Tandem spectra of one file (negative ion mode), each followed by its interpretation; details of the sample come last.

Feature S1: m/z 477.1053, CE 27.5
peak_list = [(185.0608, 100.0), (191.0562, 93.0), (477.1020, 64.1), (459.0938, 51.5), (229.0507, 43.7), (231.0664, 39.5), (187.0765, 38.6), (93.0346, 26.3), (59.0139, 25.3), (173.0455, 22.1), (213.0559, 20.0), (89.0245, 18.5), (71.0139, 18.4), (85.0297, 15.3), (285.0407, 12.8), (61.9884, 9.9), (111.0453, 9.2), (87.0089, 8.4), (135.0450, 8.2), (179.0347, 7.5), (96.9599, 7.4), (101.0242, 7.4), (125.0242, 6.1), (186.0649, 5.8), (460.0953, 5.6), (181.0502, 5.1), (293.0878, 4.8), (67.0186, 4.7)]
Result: Candidate ion formulas, none certain: C22H21O12-, score 0.67. If right, neutral C22H22O12, [M-H]-. If C22H21O12-: fragments: 459.0938 C22H19O11-, 285.0407 C15H9O6-, 231.0664 C13H11O4-, 229.0507 C13H9O4-, 213.0559 C13H9O3-, 191.0562 C7H11O6-, 187.0765 C12H11O2-, 185.0608 C12H9O2-, 181.0502 C9H9O4-, 179.0347 C9H7O4-, 173.0455 C7H9O5-, 135.0450 C8H7O2-, 125.0242 C6H5O3-, 111.0453 C6H7O2-, 101.0242 C4H5O3-, 93.0346 C6H5O-, 89.0245 C3H5O3-, 87.0089 C3H3O3-, 85.0297 C4H5O2-, 71.0139 C3H3O2-, 67.0186 C4H3O-, 59.0139 C2H3O2-. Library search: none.

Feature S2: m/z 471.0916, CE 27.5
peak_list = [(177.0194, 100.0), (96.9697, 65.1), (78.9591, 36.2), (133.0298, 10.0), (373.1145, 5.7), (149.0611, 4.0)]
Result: Candidate ion formulas, none certain: C16H24O14P-, score 0.60. If C16H24O14P-: fragment formulas: 373.1145 C16H21O10-, 177.0194 C9H5O4-, 149.0611 C9H9O2-, 133.0298 C8H5O2-, 96.9697 H2O4P-, 78.9591 O3P-. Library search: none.

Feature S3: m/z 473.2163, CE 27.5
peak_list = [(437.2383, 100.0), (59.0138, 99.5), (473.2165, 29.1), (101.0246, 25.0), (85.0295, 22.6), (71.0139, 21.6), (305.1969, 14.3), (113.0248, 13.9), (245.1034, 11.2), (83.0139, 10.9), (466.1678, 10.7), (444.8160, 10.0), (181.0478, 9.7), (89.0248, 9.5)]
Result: Small ions: 113.0248 C5H5O3-, 101.0246 C4H5O3-, 89.0248 C3H5O3-, 85.0295 C4H5O2-, 83.0139 C4H3O2-, 71.0139 C3H3O2-, 59.0138 C2H3O2-. No formula scored well. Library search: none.

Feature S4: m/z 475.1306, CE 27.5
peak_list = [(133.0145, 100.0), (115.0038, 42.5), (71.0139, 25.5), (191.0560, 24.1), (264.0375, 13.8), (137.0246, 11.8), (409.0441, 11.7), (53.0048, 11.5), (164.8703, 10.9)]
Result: Small ions: 115.0038 C4H3O4-, 71.0139 C3H3O2-. Candidate ion formulas, none certain: C24H22F3N2O3S-, score 0.39. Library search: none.

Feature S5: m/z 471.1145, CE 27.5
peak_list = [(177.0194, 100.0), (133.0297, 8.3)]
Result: [M-H]- of C20H24O13; a weak lead is O=c1ccc2cc(OC3OC(COC4OCC(O)(CO)C4O)C(O)C(O)C3O)c(O)cc2o1 or something close to it.
Chance of each structure for C20H24O13 [M-H]-: O=c1ccc2cc(OC3OC(COC4OCC(O)(CO)C4O)C(O)C(O)C3O)c(O)cc2o1: 7% | O=c1ccc2cc(O)c(OC3OC(COC4OCC(O)(CO)C4O)C(O)C(O)C3O)cc2o1: 4% | something else: 89%
Peak formulas, by exact mass: 177.0194 = C9H5O4- | 133.0297 = C8H5O2-

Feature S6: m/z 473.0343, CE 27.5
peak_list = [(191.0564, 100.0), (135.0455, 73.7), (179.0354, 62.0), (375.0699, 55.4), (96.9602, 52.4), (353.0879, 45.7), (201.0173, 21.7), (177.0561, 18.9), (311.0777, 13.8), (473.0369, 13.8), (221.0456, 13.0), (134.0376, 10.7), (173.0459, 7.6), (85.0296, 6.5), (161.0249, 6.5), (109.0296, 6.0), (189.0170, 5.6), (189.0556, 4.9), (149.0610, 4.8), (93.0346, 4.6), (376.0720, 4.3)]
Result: Small ions: 173.0459 C7H9O5-, 109.0296 C6H5O2-, 85.0296 C4H5O2-. No formula scored well. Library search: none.

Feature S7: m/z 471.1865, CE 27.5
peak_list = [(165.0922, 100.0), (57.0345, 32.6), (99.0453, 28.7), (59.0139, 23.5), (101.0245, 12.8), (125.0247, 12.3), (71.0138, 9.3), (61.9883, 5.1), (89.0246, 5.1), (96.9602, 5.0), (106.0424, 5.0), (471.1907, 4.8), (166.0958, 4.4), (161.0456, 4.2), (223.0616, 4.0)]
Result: [M-H]- of C22H32O11; a weak lead is CC(CCc1ccc(O)cc1)OC1OC(COC(=O)CC(C)(O)CC(=O)O)C(O)C(O)C1O or something close to it.
Chance of each structure for C22H32O11 [M-H]-: CC(CCc1ccc(O)cc1)OC1OC(COC(=O)CC(C)(O)CC(=O)O)C(O)C(O)C1O: 40% | something else: 60%
Peak formulas, by exact mass: 471.1907 = precursor | 223.0616 = C11H11O5- | 165.0922 = C10H13O2- | 161.0456 = C6H9O5- | 125.0247 = C6H5O3- | 101.0245 = C4H5O3- | 99.0453 = C5H7O2- | 89.0246 = C3H5O3- | 71.0138 = C3H3O2- | 59.0139 = C2H3O2- | 57.0345 = C3H5O-

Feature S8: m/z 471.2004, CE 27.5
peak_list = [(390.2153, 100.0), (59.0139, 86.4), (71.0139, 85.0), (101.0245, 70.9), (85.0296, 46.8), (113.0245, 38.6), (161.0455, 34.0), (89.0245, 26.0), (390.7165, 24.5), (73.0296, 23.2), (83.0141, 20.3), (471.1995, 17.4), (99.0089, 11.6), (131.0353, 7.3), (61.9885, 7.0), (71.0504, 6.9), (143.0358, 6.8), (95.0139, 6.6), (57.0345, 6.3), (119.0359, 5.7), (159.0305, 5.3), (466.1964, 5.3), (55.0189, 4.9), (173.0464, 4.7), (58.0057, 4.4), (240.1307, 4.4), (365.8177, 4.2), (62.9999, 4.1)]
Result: Likely formula C20H36O10 ([M+Cl]-, ion C20H36ClO10-).
Peak formulas, by exact mass: 471.1995 = precursor | 173.0464 = C7H9O5- | 161.0455 = C6H9O5- | 159.0305 = C6H7O5- | 143.0358 = C6H7O4- | 131.0353 = C5H7O4- | 119.0359 = C4H7O4- | 113.0245 = C5H5O3- | 101.0245 = C4H5O3- | 99.0089 = C4H3O3- | 95.0139 = C5H3O2- | 89.0245 = C3H5O3- | 85.0296 = C4H5O2- | 83.0141 = C4H3O2- | 73.0296 = C3H5O2- | 71.0504 = C4H7O- | 71.0139 = C3H3O2- | 62.9999 = C2H4Cl- | 59.0139 = C2H3O2- | 57.0345 = C3H5O- | 55.0189 = C3H3O-

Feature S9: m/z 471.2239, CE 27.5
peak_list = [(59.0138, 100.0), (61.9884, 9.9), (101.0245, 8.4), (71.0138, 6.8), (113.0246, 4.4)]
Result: Small ions: 101.0245 C4H5O3-, 71.0138 C3H3O2-, 59.0138 C2H3O2-. No formula scored well. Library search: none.

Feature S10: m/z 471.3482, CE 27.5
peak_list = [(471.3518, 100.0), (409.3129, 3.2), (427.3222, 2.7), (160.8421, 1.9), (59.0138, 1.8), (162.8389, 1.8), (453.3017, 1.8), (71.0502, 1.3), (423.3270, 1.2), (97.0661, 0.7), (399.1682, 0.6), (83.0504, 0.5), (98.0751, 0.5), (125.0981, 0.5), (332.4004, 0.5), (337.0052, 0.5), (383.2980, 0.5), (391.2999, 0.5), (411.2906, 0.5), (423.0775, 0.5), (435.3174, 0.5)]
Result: Small ions: 97.0661 C6H9O-, 83.0504 C5H7O-, 71.0502 C4H7O-, 59.0138 C2H3O2-. No formula scored well. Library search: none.

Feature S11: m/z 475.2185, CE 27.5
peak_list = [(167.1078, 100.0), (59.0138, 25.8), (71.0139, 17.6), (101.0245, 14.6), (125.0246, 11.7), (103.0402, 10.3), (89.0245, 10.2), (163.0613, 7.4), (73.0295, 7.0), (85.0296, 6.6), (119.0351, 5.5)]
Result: [M-H]- of C22H36O11; a weak lead is CC(C)=CCCC(C)=CC(=O)OC1OC(COC2OC(C)C(O)C(O)C2O)C(O)C(O)C1O or something close to it.
Chance of each structure for C22H36O11 [M-H]-: CC(C)=CCCC(C)=CC(=O)OC1OC(COC2OC(C)C(O)C(O)C2O)C(O)C(O)C1O: 15% | something else: 85%
Peak formulas, by exact mass: 167.1078 = C10H15O2- | 163.0613 = C6H11O5- | 125.0246 = C6H5O3- | 119.0351 = C4H7O4- | 103.0402 = C4H7O3- | 101.0245 = C4H5O3- | 89.0245 = C3H5O3- | 85.0296 = C4H5O2- | 73.0295 = C3H5O2- | 71.0139 = C3H3O2- | 59.0138 = C2H3O2-

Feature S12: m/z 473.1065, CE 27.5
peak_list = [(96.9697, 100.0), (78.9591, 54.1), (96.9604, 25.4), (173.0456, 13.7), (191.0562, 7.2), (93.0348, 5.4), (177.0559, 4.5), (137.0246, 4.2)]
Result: Ion formula probably C16H26O14P-.
Peak formulas, by exact mass: 191.0562 = C7H11O6- | 177.0559 = C10H9O3- | 173.0456 = C7H9O5- | 137.0246 = C7H5O3- | 96.9697 = H2O4P- | 93.0348 = C6H5O- | 78.9591 = O3P-

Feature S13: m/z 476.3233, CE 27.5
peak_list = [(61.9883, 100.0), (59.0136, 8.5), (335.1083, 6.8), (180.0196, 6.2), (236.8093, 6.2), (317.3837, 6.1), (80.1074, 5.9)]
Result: Small ions: 59.0136 C2H3O2-. Candidate ion formulas, none certain: C24H46NO8-, score 0.47. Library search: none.

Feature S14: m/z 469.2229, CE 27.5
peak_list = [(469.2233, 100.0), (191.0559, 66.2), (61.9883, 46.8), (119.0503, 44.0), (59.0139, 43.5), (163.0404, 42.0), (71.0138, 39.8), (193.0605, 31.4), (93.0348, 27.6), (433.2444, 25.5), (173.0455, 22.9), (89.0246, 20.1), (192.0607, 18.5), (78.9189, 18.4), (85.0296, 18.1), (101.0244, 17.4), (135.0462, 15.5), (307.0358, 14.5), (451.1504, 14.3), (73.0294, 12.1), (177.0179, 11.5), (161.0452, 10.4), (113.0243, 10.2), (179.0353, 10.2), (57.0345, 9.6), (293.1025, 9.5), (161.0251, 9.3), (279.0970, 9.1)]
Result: Small ions: 113.0243 C5H5O3-, 101.0244 C4H5O3-, 93.0348 C6H5O-, 89.0246 C3H5O3-, 85.0296 C4H5O2-, 73.0294 C3H5O2-, 71.0138 C3H3O2-, 59.0139 C2H3O2-, 57.0345 C3H5O-. Possible markers: 113.0243 (hexuronic acid or hexose fragment), 93.0348 (phenolate), 89.0246 (lactate). No formula scored well. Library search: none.

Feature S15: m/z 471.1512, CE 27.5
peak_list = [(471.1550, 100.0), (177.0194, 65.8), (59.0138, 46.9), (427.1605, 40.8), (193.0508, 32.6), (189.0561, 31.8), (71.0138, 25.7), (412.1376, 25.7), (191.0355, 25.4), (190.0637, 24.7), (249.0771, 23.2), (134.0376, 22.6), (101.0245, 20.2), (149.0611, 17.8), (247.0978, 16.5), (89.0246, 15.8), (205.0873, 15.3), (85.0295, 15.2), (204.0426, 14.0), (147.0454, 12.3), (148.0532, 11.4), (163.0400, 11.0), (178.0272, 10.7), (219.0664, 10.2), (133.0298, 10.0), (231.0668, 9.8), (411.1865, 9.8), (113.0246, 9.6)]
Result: Mass differences fit C12H20O10 to 147.0454. Small ions: 113.0246 C5H5O3-, 101.0245 C4H5O3-, 89.0246 C3H5O3-, 85.0295 C4H5O2-, 71.0138 C3H3O2-, 59.0138 C2H3O2-. Possible markers: 89.0246 (lactate). No formula scored well. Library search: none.

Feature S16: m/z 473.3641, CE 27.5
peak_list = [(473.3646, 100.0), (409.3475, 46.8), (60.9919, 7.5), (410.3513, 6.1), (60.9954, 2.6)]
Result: Candidate ion formulas, none certain: C30H49O4-, score 0.92. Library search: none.

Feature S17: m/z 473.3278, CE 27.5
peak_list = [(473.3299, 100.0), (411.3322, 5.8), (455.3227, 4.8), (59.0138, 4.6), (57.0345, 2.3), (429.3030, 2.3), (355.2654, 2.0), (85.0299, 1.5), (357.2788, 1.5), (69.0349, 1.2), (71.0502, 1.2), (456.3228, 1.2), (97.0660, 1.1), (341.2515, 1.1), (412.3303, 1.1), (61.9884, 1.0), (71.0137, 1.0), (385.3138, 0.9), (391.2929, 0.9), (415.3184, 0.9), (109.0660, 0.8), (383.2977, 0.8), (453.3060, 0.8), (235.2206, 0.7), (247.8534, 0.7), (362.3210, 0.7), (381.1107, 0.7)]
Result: Ion formula probably C29H45O5-.

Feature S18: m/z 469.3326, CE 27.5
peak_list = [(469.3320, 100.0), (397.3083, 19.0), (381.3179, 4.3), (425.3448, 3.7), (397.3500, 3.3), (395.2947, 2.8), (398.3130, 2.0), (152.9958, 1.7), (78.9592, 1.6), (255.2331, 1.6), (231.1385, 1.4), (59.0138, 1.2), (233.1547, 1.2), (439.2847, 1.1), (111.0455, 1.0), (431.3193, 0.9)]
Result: Ion formula C30H45O4-; adduct and structure open.

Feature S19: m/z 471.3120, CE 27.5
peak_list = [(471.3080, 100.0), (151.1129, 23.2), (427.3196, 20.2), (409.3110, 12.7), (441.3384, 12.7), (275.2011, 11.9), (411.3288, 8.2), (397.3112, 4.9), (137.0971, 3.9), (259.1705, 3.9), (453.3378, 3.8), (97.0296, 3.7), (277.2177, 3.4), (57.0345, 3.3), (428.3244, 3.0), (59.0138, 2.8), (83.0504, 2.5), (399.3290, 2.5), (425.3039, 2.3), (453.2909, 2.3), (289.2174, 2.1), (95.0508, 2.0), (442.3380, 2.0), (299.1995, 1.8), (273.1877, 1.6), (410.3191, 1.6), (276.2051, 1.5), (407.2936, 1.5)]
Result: Mass differences fit C2H2O3 to 397.3112. Small ions: 151.1129 C10H15O-, 137.0971 C9H13O-, 97.0296 C5H5O2-, 95.0508 C6H7O-, 83.0504 C5H7O-, 59.0138 C2H3O2-, 57.0345 C3H5O-. No formula scored well. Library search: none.

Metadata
Source given for the study: Ilex latifolia
Instrument: Q Exactive
Study: Reference metabolome of Ilex latifolia, several tissues, redundant spectra removed
